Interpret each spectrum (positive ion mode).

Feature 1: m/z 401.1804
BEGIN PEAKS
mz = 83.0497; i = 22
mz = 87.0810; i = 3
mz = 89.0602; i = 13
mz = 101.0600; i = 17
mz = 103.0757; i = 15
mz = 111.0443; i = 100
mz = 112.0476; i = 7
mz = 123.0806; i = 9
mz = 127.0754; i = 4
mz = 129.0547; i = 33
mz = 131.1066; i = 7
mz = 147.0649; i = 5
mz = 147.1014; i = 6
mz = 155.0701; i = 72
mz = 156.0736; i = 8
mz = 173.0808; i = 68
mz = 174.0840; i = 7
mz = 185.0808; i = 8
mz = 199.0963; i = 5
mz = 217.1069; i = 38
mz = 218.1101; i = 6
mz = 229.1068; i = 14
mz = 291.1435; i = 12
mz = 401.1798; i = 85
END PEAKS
C17H30NaO9+; most likely C17H30O9 as [M+Na]+. No structure assigned. This ion alone may not settle the call. (p = 0.77). Elutes at 3.5 min.
Assigned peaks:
  401.1798: C17H30NaO9+ precursor
  199.0963: C10H15O4+
  185.0808: C9H13O4+
  173.0808: C8H13O4+
  147.1014: C7H15O3+
  147.0649: C6H11O4+
  131.1066: C7H15O2+
  129.0547: C6H9O3+
  123.0806: C8H11O+
  111.0443: C6H7O2+
  103.0757: C5H11O2+
  101.0600: C5H9O2+
  89.0602: C4H9O2+
  83.0497: C5H7O+

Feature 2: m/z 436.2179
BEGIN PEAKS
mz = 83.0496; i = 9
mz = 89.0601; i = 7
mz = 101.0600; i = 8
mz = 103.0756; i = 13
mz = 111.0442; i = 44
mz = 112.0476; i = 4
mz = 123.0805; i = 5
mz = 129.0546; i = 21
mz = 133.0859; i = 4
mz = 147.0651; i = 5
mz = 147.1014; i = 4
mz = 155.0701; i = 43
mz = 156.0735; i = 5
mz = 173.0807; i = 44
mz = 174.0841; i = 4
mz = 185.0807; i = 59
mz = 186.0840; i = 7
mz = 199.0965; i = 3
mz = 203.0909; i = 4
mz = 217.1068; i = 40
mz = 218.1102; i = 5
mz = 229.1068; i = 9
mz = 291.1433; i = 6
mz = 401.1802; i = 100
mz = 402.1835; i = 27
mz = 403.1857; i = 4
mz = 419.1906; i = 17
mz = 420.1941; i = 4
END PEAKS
C19H34NO10+; most likely C19H30O10 as [M+NH4]+. No structure assigned. (p = 0.87). Elutes at 3.6 min.
Assigned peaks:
  419.1906: C19H31O10+
  401.1802: C19H29O9+
  291.1433: C13H23O7+
  229.1068: C11H17O5+
  217.1068: C10H17O5+
  185.0807: C9H13O4+
  173.0807: C8H13O4+
  147.0651: C6H11O4+
  129.0546: C6H9O3+
  123.0805: C8H11O+
  111.0442: C6H7O2+
  103.0756: C5H11O2+
  101.0600: C5H9O2+
  89.0601: C4H9O2+
  83.0496: C5H7O+

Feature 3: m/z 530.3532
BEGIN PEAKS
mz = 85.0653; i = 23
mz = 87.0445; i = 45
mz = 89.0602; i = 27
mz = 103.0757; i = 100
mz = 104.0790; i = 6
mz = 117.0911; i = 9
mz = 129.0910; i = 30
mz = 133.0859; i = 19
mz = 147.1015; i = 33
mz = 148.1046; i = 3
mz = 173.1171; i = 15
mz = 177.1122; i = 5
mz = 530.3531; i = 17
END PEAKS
[M+NH4]+ of C24H48O11; best candidate, uncertain: C=CCOCCOCCOCCOCCOCCOCCOCCOCCOCCOCCOC. (p = 0.52). Elutes at 3.6 min.
Assigned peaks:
  530.3531: C24H52NO11+ precursor
  177.1122: C8H17O4+
  173.1171: C9H17O3+
  147.1015: C7H15O3+
  133.0859: C6H13O3+
  129.0910: C7H13O2+
  117.0911: C6H13O2+
  103.0757: C5H11O2+
  89.0602: C4H9O2+
  87.0445: C4H7O2+
  85.0653: C5H9O+
Ranked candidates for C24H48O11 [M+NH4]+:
  C=CCOCCOCCOCCOCCOCCOCCOCCOCCOCCOCCOC: 0.52
  C=COCCCOCCOCCOCCOCCOCCOCCOCCOCCOCCOC: 0.03
  other: 0.45

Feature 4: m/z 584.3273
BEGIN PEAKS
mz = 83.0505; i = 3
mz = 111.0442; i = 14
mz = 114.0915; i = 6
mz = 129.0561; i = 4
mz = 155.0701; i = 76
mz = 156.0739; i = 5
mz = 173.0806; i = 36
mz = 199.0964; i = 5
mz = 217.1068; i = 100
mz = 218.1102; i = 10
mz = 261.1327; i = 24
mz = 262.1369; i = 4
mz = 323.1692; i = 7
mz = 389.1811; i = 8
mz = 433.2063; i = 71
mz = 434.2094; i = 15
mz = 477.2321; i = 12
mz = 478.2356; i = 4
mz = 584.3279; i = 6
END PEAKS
C26H50NO13+; most likely C26H46O13 as [M+NH4]+. No structure assigned. (p = 0.71). Elutes at 3.5 min.
Assigned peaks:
  584.3279: C26H50NO13+ precursor
  323.1692: C14H27O8+
  261.1327: C12H21O6+
  217.1068: C10H17O5+
  199.0964: C10H15O4+
  173.0806: C8H13O4+
  111.0442: C6H7O2+
Ranked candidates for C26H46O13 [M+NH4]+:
  CCOCCOCCOC(=O)CCCCC(=O)OCCOCCOC(=O)CCCCC(=O)OCCOCCO (in silico): 0.12
  other: 0.88

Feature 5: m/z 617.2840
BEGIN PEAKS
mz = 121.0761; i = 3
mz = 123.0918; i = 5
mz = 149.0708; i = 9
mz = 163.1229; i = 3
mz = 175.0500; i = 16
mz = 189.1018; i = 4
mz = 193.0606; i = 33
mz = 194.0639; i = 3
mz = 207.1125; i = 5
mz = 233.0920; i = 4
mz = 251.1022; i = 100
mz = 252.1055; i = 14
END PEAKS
Best ion formula, uncertain: C30H41N4O10+. Class: Benzene and substituted derivatives. (p = 0.84). Elutes at 3.5 min.
Assigned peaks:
  251.1022: C12H15N2O4+
  233.0920: C12H13N2O3+
  207.1125: C11H15N2O2+
  193.0606: C9H9N2O3+
  189.1018: C11H13N2O+
  175.0500: C9H7N2O2+
  149.0708: C8H9N2O+
  123.0918: C7H11N2+

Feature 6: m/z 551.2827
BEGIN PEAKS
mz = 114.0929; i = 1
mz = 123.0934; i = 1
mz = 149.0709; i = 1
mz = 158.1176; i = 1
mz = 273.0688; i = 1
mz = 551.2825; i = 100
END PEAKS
Best ion formula, uncertain: C24H48KO11+. This ion alone may not settle the call. Elutes at 3.5 min.

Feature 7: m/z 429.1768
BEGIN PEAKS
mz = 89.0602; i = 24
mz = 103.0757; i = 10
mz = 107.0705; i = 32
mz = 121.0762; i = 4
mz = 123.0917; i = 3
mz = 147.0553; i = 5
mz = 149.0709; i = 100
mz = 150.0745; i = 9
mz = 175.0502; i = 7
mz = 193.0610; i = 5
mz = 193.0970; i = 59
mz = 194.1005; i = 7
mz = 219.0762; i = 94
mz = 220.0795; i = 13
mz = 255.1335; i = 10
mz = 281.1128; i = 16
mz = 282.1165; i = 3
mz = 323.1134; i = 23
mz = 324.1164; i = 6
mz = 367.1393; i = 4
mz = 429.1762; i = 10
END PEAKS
Best ion formula, uncertain: C21H25N4O6+. (p = 0.56). Elutes at 3.6 min.
Assigned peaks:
  429.1762: C21H25N4O6+ precursor
  367.1393: C19H19N4O4+
  323.1134: C17H15N4O3+
  281.1128: C13H17N2O5+
  255.1335: C12H19N2O4+
  219.0762: C11H11N2O3+
  193.0970: C10H13N2O2+
  193.0610: C9H9N2O3+
  175.0502: C9H7N2O2+
  149.0709: C8H9N2O+
  147.0553: C8H7N2O+
  107.0705: C4H11O3+
  103.0757: C5H11O2+
Ranked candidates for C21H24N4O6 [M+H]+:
  Cc1ccc(NC(=O)Nc2ccc(C)c(NC(=O)OCCOCCO)c2)cc1N=C=O (in silico): 0.14
  other: 0.86

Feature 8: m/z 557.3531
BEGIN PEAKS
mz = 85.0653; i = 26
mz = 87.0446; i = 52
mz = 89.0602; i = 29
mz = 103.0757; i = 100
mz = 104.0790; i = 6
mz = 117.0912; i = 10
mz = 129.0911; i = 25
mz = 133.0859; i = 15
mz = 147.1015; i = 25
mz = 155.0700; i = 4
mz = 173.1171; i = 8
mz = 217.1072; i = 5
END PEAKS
[M+H]+ of C26H52O12; best candidate, uncertain: C=CCOCCOCCOCCOCCOCCOCCOCCOCCOCCOCCOCCOC. Class: Organooxygen compounds. (p = 0.61). Elutes at 3.6 min.
Assigned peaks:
  217.1072: C10H17O5+
  173.1171: C9H17O3+
  147.1015: C7H15O3+
  133.0859: C6H13O3+
  129.0911: C7H13O2+
  117.0912: C6H13O2+
  103.0757: C5H11O2+
  89.0602: C4H9O2+
  87.0446: C4H7O2+
  85.0653: C5H9O+
Ranked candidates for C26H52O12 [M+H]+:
  C=CCOCCOCCOCCOCCOCCOCCOCCOCCOCCOCCOCCOC: 0.61
  COCCOCCOCCOCCOCCOCCOCCOCCOCCOCCOC1CCCCO1: 0.06
  C=COCCCOCCOCCOCCOCCOCCOCCOCCOCCOCCOCCOC: 0.03
  other: 0.30

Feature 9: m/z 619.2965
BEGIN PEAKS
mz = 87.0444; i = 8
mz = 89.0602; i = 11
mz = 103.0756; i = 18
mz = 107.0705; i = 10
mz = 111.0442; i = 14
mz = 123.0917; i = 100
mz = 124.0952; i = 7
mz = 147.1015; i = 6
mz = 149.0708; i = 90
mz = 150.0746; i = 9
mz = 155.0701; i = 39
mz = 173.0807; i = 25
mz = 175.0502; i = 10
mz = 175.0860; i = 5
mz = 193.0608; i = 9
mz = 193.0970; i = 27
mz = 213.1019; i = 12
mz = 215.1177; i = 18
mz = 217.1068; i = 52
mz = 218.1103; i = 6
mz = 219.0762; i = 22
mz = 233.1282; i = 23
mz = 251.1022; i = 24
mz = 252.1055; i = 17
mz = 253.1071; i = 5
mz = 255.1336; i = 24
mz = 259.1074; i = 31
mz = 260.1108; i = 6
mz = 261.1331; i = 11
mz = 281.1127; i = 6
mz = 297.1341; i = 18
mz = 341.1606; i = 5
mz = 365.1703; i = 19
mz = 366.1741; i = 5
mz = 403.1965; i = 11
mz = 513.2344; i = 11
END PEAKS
Small ions: 123.0917 C7H11N2+, 107.0705 C4H11O3+, 89.0602 C4H9O2+, 87.0444 C4H7O2+. Elutes at 3.6 min.

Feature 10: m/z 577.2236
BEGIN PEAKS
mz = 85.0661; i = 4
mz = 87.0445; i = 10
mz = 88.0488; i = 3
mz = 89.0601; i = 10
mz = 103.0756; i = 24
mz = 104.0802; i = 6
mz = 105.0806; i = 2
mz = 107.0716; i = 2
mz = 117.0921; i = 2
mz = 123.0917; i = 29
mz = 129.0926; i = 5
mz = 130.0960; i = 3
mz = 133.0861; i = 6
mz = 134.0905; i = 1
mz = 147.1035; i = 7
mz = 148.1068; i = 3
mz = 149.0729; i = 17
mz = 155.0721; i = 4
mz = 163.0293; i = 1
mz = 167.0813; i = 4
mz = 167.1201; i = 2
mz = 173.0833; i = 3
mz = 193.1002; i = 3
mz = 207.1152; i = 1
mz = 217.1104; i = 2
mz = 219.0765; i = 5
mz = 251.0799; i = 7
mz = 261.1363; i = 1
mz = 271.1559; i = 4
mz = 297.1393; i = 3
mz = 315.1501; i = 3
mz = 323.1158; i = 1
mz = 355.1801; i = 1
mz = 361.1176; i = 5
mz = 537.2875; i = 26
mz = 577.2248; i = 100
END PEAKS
Small ions: 129.0926 C7H13O2+, 123.0917 C7H11N2+, 117.0921 C6H13O2+, 107.0716 C4H11O3+, 89.0601 C4H9O2+, 87.0445 C4H7O2+, 85.0661 C5H9O+. Possible markers: 89.0601 (polyethylene glycol unit). Elutes at 3.5 min.

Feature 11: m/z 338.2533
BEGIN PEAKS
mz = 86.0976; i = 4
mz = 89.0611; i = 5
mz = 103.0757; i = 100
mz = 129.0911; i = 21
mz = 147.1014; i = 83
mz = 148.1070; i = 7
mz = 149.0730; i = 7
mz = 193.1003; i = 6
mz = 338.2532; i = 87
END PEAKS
Best ion formula, uncertain: C16H36NO6+. (p = 0.57). Elutes at 3.5 min.
Assigned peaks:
  338.2532: C16H36NO6+ precursor
  147.1014: C7H15O3+
  129.0911: C7H13O2+
  103.0757: C5H11O2+
  89.0611: C4H9O2+
  86.0976: C5H12N+

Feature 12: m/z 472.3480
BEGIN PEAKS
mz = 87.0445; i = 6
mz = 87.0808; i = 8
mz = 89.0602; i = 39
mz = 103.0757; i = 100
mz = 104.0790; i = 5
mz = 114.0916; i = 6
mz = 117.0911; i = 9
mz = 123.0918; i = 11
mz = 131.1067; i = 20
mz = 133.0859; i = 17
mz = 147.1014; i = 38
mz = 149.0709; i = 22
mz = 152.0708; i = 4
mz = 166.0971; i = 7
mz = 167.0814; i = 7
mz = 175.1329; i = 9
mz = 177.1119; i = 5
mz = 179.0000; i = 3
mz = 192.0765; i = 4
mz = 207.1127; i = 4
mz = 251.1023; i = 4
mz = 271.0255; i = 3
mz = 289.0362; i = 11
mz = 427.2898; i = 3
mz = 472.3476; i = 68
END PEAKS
C22H50NO9+; most likely C22H46O9 as [M+NH4]+. No structure assigned. Class: Organooxygen compounds. (p = 0.88). Elutes at 3.5 min.
Assigned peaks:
  472.3476: C22H50NO9+ precursor
  177.1119: C8H17O4+
  175.1329: C9H19O3+
  147.1014: C7H15O3+
  133.0859: C6H13O3+
  131.1067: C7H15O2+
  117.0911: C6H13O2+
  103.0757: C5H11O2+
  89.0602: C4H9O2+
  87.0808: C5H11O+
  87.0445: C4H7O2+
Ranked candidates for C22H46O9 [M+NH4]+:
  CC(C)OCCOCCOCCOCCOCCOCCOCCOCCOC(C)C: 0.09
  CCC(C)COCCOCCOCCOCCOCCOCCOCCOCCOC: 0.09
  CCCCCOCCOCCOCCOCCOCCOCCOCCOCCOC: 0.07
  other: 0.75

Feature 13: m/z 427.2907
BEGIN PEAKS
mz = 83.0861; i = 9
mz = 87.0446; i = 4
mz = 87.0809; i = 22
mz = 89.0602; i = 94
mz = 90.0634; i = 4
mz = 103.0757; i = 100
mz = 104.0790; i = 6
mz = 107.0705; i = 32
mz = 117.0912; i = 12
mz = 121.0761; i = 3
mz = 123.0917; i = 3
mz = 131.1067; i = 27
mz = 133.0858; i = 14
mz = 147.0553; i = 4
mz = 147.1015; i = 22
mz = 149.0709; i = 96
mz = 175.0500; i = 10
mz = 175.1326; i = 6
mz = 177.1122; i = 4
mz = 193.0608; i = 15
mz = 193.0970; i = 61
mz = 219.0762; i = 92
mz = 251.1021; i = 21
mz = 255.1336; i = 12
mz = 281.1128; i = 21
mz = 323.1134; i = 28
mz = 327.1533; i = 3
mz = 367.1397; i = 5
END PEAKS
Best ion formula, uncertain: C20H43O9+. Some main peaks are unassigned, so the spectrum may be mixed. Elutes at 3.6 min.

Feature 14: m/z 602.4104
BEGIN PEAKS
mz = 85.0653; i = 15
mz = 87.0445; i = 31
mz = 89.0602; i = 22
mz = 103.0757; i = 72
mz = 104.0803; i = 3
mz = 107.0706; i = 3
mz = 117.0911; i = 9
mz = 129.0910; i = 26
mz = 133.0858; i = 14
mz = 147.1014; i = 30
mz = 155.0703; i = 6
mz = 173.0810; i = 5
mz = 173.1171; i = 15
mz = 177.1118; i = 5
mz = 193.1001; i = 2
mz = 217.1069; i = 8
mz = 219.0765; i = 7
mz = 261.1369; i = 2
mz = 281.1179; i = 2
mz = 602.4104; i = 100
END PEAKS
Best ion formula, uncertain: C28H60NO12+. (p = 0.60). Elutes at 3.5 min.
Assigned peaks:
  602.4104: C28H60NO12+ precursor
  217.1069: C10H17O5+
  177.1118: C8H17O4+
  173.1171: C9H17O3+
  173.0810: C8H13O4+
  147.1014: C7H15O3+
  133.0858: C6H13O3+
  129.0910: C7H13O2+
  117.0911: C6H13O2+
  107.0706: C4H11O3+
  103.0757: C5H11O2+
  89.0602: C4H9O2+
  87.0445: C4H7O2+
  85.0653: C5H9O+
Ranked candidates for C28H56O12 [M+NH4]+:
  C=CCOCCOCCOCCOCCOCCOCCOCCOCCOCCOCCOCCOC(C)C: 0.11
  other: 0.89

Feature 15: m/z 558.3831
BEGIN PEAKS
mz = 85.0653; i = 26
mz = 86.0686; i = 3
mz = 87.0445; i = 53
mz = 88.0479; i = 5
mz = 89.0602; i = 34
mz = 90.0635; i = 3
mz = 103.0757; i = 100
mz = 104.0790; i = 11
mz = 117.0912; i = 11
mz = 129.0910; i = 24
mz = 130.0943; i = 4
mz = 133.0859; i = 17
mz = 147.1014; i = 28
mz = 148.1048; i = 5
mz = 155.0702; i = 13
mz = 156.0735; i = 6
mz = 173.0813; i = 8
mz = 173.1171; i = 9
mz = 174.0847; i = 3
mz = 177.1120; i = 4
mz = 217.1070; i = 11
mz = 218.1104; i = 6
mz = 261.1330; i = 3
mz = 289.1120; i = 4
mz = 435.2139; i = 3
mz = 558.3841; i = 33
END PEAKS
C26H56NO11+; most likely C26H52O11 as [M+NH4]+. No structure assigned. (p = 0.82). Elutes at 3.5 min.
Assigned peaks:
  558.3841: C26H56NO11+ precursor
  217.1070: C10H17O5+
  177.1120: C8H17O4+
  173.1171: C9H17O3+
  173.0813: C8H13O4+
  147.1014: C7H15O3+
  133.0859: C6H13O3+
  129.0910: C7H13O2+
  117.0912: C6H13O2+
  103.0757: C5H11O2+
  89.0602: C4H9O2+
  87.0445: C4H7O2+
  85.0653: C5H9O+
Ranked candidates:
  COCCOCCOCCOCCOCCOCCOCCOCCOCCCCC(=O)OC(C)(C)C as [M+NH4]+ (in silico): 0.08
  CCCNCCOCCOCCOCCOCCOCCOCCOCCOCCOCCOCCOC as [M+H]+: 0.07
  COCCOCCOCCOCCOCCOCCOCCOCCOC(C)C(=O)OC(C)CC(C)C as [M+NH4]+: 0.03
  other: 0.82

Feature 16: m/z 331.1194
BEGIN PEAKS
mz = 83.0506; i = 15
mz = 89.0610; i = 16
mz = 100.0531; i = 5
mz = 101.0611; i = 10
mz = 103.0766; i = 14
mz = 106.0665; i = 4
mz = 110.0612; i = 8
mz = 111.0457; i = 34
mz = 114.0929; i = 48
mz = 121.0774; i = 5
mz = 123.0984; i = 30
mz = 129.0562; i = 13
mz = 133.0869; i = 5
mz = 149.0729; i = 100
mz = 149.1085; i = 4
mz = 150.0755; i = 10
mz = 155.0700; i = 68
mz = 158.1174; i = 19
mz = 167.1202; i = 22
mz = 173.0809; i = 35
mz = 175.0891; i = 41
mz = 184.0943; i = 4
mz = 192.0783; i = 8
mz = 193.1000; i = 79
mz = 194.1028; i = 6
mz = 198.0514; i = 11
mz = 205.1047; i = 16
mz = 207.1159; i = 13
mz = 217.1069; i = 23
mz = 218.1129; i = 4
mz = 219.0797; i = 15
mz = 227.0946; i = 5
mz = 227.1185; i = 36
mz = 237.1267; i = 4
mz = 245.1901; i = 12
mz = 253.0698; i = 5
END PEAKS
Small ions: 133.0869 C6H13O3+, 110.0612 C6H8NO+, 103.0766 C5H11O2+, 101.0611 C5H9O2+, 89.0610 C4H9O2+. Possible markers: 89.0610 (polyethylene glycol unit). Elutes at 3.5 min.

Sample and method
Sample origin: Homo sapiens
MS platform: Q Exactive
Preparation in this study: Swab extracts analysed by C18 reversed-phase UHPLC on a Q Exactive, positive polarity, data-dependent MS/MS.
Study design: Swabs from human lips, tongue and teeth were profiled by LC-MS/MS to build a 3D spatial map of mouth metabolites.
Material: mouth swab
Method: C18 RP-UHPLC, Q Exactive, positive mode
Data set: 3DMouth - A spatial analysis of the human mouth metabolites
Keywords: Human, Swab, Mouth, Teeth
